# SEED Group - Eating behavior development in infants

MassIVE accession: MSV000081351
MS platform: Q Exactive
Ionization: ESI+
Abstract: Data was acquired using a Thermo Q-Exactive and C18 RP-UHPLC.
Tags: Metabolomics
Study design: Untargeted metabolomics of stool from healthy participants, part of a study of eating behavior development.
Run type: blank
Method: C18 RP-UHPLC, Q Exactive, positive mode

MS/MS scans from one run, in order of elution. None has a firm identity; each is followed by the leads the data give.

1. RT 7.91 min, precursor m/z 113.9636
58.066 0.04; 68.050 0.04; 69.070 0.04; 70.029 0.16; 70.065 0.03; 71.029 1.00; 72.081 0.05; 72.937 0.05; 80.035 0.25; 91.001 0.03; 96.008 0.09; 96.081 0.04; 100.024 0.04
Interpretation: Reads as iron adduct ion (FeC2H4NO+). A better scan would help confirm this. (p = 0.95)

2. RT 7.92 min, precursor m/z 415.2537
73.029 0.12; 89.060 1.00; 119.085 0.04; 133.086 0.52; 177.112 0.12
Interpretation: [M+H]+ of C18H38O10; best candidate, uncertain: Nonaethylene glycol, OCCOCCOCCOCCOCCOCCOCCOCCOCCO. Class: Organooxygen compounds. (p = 0.54).
Candidates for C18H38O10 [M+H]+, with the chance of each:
0.54 Nonaethylene glycol, OCCOCCOCCOCCOCCOCCOCCOCCOCCO
0.46 not listed
Peaks:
73.029 = C3H5O2+
89.060 = C4H9O2+
119.085 = C9H11+
133.086 = C6H13O3+
177.112 = C8H17O4+

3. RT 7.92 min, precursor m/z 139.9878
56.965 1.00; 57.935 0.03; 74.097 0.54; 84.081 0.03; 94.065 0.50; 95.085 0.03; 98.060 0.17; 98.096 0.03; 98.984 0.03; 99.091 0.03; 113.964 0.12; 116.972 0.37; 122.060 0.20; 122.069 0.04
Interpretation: Likely inorganic or metal-containing ion. A better scan would help confirm this. (p = 0.78)

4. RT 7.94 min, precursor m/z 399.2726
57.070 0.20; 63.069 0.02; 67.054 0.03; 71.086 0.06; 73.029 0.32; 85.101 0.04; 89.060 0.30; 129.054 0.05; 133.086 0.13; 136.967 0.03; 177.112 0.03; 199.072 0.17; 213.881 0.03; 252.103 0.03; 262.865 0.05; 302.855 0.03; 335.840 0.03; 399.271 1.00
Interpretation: Fragments with one fitting formula: 89.060 C4H9O2+, 85.101 C6H13+, 73.029 C3H5O2+, 71.086 C5H11+, 67.054 C5H7+, 57.070 C4H9+. Commonly read as 89.060 (polyethylene glycol unit), though other structures fit. Formula candidates: C22H39O6+ (64% of fragment height). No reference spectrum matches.

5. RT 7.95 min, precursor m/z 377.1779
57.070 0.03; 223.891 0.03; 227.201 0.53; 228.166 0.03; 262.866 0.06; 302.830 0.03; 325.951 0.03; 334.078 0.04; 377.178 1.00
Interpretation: Ion formula probably C15H30NaO9+. Another ion of the same compound would help confirm this. (p = 0.83).
Peaks:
57.070 = C4H9+
377.178 = C15H30NaO9+ (precursor)

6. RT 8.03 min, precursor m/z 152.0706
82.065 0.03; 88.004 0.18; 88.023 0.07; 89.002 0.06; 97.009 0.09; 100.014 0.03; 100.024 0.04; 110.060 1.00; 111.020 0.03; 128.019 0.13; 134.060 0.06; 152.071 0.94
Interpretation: [M+H]+ of C8H9NO2, probably Acetaminophen, CC(=O)Nc1ccc(O)cc1. Class: Phenols. (p = 0.85).
Candidates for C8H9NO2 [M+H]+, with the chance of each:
0.85 Acetaminophen, CC(=O)Nc1ccc(O)cc1
0.15 not listed
Peaks:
110.060 = C6H8NO+ loss of C2H2O
134.060 = C8H8NO+ loss of H2O
152.071 = C8H10NO2+ (precursor)

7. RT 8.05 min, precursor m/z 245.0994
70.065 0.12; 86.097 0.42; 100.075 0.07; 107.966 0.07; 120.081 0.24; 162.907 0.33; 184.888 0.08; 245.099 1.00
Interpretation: Fragments with one fitting formula: 120.081 C8H10N+, 86.097 C5H12N+, 70.065 C4H8N+. Commonly read as 120.081 (phenylalanine immonium), 86.097 (leucine or isoleucine immonium), 70.065 (proline immonium), though other structures fit. Formula: undetermined. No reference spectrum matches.

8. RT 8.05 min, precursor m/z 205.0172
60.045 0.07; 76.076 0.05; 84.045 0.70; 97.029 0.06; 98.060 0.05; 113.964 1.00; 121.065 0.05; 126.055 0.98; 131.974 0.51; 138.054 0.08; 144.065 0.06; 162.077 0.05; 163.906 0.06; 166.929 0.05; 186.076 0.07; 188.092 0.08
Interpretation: Likely inorganic or metal-containing ion. A better scan would help confirm this. (p = 0.78)
